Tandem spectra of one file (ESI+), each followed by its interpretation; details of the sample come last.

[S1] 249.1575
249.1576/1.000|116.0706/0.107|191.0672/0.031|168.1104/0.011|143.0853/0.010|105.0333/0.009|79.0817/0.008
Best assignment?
[M+Na]+ of C12H22N2O2; best candidate, uncertain: 1,8-diazacyclotetradecane-2,7-dione, O=C1CCCCC(=O)NCCCCCCN1. This ion alone may not settle the call. Confidence 0.59. Retention time: 5.0 min.
Peaks: m/z 105.0333 C7H5O+ loss of C5H17N2NaO; m/z 116.0706 C5H10NO2+ loss of C7H12NNa; m/z 143.0853 C11H11+ loss of CH11N2NaO2; m/z 249.1576 C12H22N2NaO2+ precursor

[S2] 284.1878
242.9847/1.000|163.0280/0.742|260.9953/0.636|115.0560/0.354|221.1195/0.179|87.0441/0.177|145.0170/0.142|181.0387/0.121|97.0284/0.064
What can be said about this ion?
No confident match or formula. Retention time: 0.9 min.

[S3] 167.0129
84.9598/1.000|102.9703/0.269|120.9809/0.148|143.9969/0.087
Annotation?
Reads as inorganic or metal-containing ion. Confidence 0.80. Retention time: 2.9 min.

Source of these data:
Species named by the depositors: Coral
Mass spectrometer: Q Exactive
Study: Coral Organelles
Tags: Coral, non-targted metabolomics
